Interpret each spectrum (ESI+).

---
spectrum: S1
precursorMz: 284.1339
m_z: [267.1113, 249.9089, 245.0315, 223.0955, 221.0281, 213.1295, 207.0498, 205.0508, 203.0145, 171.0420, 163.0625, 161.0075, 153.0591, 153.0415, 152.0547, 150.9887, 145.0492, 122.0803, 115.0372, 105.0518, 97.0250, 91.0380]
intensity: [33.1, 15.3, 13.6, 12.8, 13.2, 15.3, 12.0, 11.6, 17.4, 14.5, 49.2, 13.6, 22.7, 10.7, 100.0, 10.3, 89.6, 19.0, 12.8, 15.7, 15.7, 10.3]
ion: [null, null, null, null, null, null, "C7H11O7+ (C3H11NO lost)", null, null, null, "C9H9NO2+•", null, null, "C7H7NO3+•", "C4H10NO5+ (C6H12O3 lost)", null, "C6H9O4+ (C4H13NO4 lost)", null, null, null, null, "C3H7O3+ (C7H15NO5 lost)"]
Call: Best ion formula, uncertain: C10H22NO8+. Eluted at 0.8 min.

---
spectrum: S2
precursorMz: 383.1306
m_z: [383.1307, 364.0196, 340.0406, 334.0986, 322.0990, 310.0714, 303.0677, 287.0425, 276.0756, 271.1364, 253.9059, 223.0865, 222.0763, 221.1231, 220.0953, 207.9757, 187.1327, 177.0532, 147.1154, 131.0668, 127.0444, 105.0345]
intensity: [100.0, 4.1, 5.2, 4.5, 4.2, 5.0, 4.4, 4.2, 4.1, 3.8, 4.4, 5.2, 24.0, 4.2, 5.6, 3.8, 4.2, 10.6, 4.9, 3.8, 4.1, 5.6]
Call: Not annotated. Eluted at 1.4 min.

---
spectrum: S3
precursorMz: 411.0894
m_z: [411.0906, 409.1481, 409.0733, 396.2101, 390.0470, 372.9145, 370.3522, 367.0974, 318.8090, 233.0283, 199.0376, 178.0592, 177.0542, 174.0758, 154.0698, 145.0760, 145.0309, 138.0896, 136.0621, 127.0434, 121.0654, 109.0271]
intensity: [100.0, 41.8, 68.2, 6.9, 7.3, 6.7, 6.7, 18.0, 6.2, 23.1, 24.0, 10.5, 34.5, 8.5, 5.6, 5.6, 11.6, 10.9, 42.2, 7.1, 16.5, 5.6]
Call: Fragments with one fitting formula: 145.0760 C9H9N2+, 121.0654 C8H9O+. Eluted at 1.4 min.

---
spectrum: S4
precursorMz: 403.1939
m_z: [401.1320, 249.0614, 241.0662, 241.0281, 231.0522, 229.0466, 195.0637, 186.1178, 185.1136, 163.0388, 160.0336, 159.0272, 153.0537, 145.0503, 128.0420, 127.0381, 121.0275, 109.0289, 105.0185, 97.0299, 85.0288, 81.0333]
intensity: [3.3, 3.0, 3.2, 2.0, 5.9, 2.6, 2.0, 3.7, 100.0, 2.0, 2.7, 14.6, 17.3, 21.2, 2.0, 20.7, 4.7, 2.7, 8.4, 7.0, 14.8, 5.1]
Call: Fragments with one fitting formula: 105.0185 C3H5O4+, 85.0288 C4H5O2+. Eluted at 2.5 min.

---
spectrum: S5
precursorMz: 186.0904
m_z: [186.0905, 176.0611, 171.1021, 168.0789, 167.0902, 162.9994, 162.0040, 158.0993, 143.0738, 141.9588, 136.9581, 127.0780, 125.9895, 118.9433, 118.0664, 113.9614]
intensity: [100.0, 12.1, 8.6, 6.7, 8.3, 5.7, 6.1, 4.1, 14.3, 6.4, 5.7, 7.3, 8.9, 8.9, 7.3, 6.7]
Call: Best ion formula, uncertain: C12H12NO+. This ion alone may not settle the call. Eluted at 2.6 min.

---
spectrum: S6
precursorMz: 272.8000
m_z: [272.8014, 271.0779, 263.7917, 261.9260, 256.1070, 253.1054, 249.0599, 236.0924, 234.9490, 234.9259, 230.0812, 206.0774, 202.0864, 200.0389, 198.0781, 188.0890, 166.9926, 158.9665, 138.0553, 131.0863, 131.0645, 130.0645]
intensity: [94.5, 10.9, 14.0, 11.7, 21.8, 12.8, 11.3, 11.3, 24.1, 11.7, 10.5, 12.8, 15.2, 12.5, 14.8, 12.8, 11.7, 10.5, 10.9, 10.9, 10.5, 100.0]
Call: Not annotated. Eluted at 3.0 min.

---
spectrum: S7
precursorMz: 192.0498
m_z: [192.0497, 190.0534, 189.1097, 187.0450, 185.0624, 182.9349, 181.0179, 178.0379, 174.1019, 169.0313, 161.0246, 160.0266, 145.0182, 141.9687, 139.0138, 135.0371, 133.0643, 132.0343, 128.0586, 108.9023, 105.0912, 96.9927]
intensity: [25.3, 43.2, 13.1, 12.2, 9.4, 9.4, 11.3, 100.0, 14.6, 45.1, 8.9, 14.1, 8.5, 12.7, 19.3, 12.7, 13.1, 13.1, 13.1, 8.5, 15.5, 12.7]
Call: Unassigned. Eluted at 4.6 min.

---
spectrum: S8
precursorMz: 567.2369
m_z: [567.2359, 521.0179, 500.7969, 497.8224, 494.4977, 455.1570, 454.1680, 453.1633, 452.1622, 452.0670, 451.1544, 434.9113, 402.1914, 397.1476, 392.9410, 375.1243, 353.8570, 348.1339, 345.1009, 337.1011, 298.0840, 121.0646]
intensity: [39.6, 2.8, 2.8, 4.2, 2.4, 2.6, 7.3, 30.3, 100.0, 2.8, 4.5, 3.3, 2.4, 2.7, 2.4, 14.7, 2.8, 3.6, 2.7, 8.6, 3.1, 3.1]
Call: Formula candidates: C27H39N2O9S+ (score 0.10, explains 73%). Eluted at 5.0 min.

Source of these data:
Organism or sample type: Citrus sinensis
Acquired on: maXis 4G
Preparation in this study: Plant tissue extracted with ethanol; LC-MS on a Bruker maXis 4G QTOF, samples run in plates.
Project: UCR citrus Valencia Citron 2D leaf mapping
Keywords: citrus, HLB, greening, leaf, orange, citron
